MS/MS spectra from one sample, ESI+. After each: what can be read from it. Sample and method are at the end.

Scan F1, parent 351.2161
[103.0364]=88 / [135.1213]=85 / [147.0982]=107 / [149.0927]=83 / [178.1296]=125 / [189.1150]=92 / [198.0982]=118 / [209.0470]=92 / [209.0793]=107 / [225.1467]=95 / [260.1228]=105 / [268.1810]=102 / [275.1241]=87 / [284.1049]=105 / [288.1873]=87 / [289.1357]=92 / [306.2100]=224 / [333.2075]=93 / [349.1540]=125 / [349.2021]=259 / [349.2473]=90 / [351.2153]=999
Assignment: Best ion formula, uncertain: C20H31O5+. RT = 2.4 min

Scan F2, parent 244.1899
[95.0821]=94 / [97.1029]=153 / [111.0858]=96 / [149.1242]=69 / [153.0879]=76 / [155.1123]=82 / [159.9715]=99 / [163.1481]=72 C12H19+ loss of CH7NO3 / [173.1412]=124 / [180.1785]=175 / [186.0983]=97 / [186.1333]=58 / [189.1265]=64 / [195.9625]=79 / [196.9538]=70 / [198.1855]=159 C12H24NO+ loss of CH2O2 / [207.1412]=73 / [215.0562]=48 / [226.1806]=999 C13H24NO2+ loss of H2O / [227.1338]=136 / [227.1839]=286 / [227.2158]=67
Assignment: Likely formula C13H25NO3 ([M+H]+, ion C13H26NO3+). RT = 2.4 min

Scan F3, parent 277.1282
[91.0533]=24 / [105.0163]=30 / [105.0726]=32 / [111.0048]=25 / [113.0982]=47 / [115.0318]=27 / [117.0701]=38 / [129.0175]=38 / [157.0499]=999 C7H9O4+ / [158.0482]=38 / [178.0864]=23 / [179.0843]=53 / [203.0919]=495 C9H15O5+ loss of C3H6O2 / [204.0956]=50 / [213.0749]=42 C10H13O5+ loss of C2H8O2 / [213.1114]=23 / [216.0539]=26 / [217.9933]=22 / [233.1366]=142 C11H21O5+ loss of CO2 / [240.1660]=22 / [259.0946]=24 / [259.1329]=23
Assignment: Likely Triethyl citrate, CCOC(=O)CC(O)(CC(=O)OCC)C(=O)OCC (C12H20O7, [M+H]+). RT = 2.5 min.
Structure candidates for C12H20O7 [M+H]+, most likely first: 0.71 Triethyl citrate, CCOC(=O)CC(O)(CC(=O)OCC)C(=O)OCC | 0.05 diethyl 3-hydroxy-3-(2-methoxyacetyl)pentanedioate, CCOC(=O)CC(O)(CC(=O)OCC)C(=O)COC | 0.24 other

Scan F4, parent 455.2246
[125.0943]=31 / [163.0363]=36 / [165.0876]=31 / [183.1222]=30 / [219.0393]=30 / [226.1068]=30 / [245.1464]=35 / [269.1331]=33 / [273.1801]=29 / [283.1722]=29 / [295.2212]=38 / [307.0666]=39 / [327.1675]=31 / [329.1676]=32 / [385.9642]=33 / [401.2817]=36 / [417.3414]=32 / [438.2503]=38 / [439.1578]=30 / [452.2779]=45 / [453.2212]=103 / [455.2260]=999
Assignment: Ion formula C21H36NaO9+; adduct and structure open. Another ion of the same compound would help confirm this. RT = 2.5 min

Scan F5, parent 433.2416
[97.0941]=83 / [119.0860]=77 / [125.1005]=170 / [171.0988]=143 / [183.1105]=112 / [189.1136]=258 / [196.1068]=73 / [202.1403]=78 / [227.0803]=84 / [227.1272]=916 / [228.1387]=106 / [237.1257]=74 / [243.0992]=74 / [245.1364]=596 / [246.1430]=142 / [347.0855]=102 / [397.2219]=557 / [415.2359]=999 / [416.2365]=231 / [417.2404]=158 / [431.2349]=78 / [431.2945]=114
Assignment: Ion formula C21H37O9+; adduct and structure open. This scan alone may not settle the call. RT = 2.5 min

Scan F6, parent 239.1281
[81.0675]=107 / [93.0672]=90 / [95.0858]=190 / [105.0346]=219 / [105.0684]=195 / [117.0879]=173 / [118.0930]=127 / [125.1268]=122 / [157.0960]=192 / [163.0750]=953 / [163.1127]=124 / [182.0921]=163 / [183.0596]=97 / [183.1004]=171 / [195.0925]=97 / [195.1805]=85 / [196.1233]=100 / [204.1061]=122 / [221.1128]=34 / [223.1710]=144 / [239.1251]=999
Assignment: Neutral losses: HNCO to 196.1233. Small ions: 163.1127 C11H15O+, 95.0858 C7H11+. Tentative formulas, best first: C13H19O4+ (score 0.17, explains 34%). RT = 2.5 min

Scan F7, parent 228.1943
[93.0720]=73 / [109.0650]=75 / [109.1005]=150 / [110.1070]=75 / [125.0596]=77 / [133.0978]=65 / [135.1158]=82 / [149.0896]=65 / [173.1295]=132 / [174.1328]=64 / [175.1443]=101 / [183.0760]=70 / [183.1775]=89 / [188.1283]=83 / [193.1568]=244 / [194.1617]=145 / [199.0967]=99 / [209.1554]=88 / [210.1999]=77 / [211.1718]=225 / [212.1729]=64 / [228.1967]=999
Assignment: Best ion formula, uncertain: C13H26NO2+. RT = 2.5 min

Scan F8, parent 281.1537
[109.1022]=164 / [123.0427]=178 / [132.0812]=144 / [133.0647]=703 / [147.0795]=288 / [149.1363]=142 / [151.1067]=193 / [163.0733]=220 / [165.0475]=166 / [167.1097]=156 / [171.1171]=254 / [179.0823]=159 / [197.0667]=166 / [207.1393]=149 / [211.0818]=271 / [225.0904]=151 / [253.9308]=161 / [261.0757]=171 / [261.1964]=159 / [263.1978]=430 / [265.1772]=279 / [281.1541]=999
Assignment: Best ion formula, uncertain: C19H21O2+. Some main peaks are unassigned, so the spectrum may be mixed. RT = 2.5 min

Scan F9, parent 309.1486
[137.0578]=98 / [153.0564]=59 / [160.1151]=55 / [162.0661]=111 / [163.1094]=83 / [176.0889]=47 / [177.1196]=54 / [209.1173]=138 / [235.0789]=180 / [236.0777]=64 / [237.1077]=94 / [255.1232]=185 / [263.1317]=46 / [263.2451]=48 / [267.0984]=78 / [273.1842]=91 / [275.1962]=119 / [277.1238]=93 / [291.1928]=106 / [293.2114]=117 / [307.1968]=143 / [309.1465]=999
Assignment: Best ion formula, uncertain: C20H21O3+. This spectrum alone may not be enough to confirm it. RT = 2.6 min

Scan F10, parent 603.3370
[171.0984]=181 / [176.1110]=100 / [183.1017]=106 C10H15O3+ / [191.1055]=109 C12H15O2+ / [194.0496]=108 / [227.1272]=999 C12H19O4+ / [245.1366]=141 C12H21O5+ / [265.1901]=100 / [307.2121]=160 C15H31O6+ / [342.1873]=100 / [353.2896]=117 / [380.2061]=99 / [397.2242]=469 C21H33O7+ / [415.2290]=912 C21H35O8+ / [416.2400]=388 C21H36O8+• / [489.3401]=109 C26H49O8+ / [567.3174]=434 C30H47O10+ loss of 2 H2O / [568.3118]=219 / [585.3253]=795 C30H49O11+ loss of H2O / [586.3329]=288 C30H50O11+• / [587.2953]=109 / [601.3615]=124
Assignment: Best ion formula, uncertain: C30H51O12+. RT = 2.6 min

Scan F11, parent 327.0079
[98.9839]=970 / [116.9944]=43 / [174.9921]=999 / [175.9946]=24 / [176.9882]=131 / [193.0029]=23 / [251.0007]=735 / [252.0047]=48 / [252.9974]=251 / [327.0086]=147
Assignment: Best ion formula, uncertain: C9H19Cl3O4P+. RT = 2.6 min

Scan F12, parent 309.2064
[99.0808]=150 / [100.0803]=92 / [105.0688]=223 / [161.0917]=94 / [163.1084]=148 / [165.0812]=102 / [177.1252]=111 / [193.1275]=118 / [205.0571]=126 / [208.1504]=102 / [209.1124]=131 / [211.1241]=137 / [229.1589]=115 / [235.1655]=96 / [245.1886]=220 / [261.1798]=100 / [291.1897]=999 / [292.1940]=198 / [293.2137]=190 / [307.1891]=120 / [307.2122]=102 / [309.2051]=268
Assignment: Best ion formula, uncertain: C18H29O4+. Some main peaks are unassigned, so the spectrum may be mixed. RT = 2.6 min

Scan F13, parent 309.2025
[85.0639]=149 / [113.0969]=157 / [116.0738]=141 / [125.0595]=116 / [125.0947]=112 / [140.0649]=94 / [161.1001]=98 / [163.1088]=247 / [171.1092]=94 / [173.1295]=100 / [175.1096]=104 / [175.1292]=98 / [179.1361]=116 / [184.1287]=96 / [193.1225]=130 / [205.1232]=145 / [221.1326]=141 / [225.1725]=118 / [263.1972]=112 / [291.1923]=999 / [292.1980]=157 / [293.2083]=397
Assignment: Neutral losses: H2O to 291.1923, CH2O2 to 263.1972. Small ions: 113.0969 C7H13O+. Tentative formulas, best first: C13H29N2O6+ (score 0.24, explains 62%); C16H30NaO4+ (score 0.10, explains 61%). RT = 2.6 min

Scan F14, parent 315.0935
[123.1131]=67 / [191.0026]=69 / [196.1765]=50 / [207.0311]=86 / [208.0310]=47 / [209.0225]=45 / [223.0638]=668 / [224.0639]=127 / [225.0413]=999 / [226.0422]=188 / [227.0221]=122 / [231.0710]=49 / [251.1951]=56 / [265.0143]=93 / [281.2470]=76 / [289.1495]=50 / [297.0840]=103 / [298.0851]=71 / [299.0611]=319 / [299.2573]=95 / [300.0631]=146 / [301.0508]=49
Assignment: Reads as siloxane background ion. RT = 2.7 min

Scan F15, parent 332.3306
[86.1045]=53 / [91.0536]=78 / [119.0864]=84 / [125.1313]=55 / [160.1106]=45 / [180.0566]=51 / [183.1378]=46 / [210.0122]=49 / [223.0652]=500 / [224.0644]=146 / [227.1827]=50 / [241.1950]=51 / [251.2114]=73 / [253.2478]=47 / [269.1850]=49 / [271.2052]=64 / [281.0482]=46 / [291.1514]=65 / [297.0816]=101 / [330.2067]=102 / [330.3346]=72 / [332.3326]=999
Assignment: Best ion formula, uncertain: C23H42N+. This scan alone may not settle the call. RT = 2.7 min

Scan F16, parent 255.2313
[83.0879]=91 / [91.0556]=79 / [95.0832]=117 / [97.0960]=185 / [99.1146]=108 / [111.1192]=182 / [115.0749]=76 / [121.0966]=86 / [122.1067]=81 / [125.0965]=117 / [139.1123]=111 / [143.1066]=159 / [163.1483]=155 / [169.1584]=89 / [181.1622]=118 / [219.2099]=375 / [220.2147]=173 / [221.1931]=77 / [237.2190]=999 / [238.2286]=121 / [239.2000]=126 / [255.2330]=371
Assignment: Ion formula C16H31O2+; adduct and structure open. RT = 2.7 min

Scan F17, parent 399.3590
[102.0523]=10 / [135.1111]=12 / [169.0897]=12 / [195.1422]=12 / [205.1111]=11 / [223.1308]=11 / [283.1818]=10 / [296.2938]=999 C19H38NO+ / [297.2979]=184 / [298.2994]=36 / [363.2849]=11 / [381.2221]=11 / [381.2707]=17 / [397.2941]=11 / [399.3568]=155 C23H47N2O3+ (precursor)
Assignment: [M+H]+ of C23H46N2O3; probably pendecamaine, CCCCCCCCCCCCCCCC(=O)NCCC[N+](C)(C)CC(=O)[O-] or a near isomer. Class: Carboxylic acids and derivatives. RT = 2.7 min.
Structure candidates for C23H46N2O3 [M+H]+, most likely first: 0.80 pendecamaine, CCCCCCCCCCCCCCCC(=O)NCCC[N+](C)(C)CC(=O)[O-] | 0.20 other

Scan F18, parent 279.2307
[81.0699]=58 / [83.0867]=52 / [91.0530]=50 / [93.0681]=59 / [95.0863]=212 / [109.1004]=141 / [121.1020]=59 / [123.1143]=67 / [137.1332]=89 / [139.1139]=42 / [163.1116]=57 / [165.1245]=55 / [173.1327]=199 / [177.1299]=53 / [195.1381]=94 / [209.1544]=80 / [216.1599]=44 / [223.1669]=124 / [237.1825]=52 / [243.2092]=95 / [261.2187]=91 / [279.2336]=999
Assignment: A weak lead: FA 18:3, C18H30O2, [M+H]+. RT = 2.7 min

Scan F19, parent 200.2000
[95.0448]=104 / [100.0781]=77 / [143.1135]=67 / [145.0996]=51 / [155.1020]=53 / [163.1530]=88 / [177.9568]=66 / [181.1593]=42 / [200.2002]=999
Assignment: Best ion formula, uncertain: C12H26NO+. RT = 2.7 min

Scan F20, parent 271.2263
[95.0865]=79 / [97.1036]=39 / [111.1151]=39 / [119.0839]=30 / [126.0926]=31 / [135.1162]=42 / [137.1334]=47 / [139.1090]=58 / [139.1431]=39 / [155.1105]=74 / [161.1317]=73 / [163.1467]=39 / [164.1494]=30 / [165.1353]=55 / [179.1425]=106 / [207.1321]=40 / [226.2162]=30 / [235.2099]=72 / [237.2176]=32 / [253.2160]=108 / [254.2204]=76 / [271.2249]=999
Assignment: Ion formula C16H31O3+; adduct and structure open. RT = 2.8 min

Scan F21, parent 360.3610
[91.0572]=53 / [119.0860]=537 C9H11+ / [121.1385]=30 / [163.0524]=28 / [163.0740]=31 / [171.1414]=73 / [179.1033]=33 / [194.1166]=29 / [201.1683]=21 / [207.1369]=13 / [217.1388]=37 / [240.2675]=332 C16H34N+ / [242.2802]=87 / [283.2717]=24 / [297.1596]=25 / [299.2625]=56 / [339.1888]=11 / [344.2150]=39 / [345.2422]=44 / [358.2573]=45 / [358.3702]=97 / [360.3622]=999 C25H46N+ (precursor)
Assignment: Ion formula C25H46N+; adduct and structure open. This scan alone may not settle the call. RT = 2.8 min

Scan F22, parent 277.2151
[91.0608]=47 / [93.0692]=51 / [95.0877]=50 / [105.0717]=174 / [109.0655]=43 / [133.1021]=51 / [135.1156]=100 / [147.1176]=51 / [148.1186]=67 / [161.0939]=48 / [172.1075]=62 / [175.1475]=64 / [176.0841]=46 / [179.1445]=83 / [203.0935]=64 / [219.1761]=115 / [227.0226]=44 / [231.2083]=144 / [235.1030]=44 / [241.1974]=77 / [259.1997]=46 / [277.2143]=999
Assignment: Ion formula C18H29O2+; adduct and structure open. RT = 2.8 min

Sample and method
Acquired on: maXis
Sample metadata: run type: blank
Dataset: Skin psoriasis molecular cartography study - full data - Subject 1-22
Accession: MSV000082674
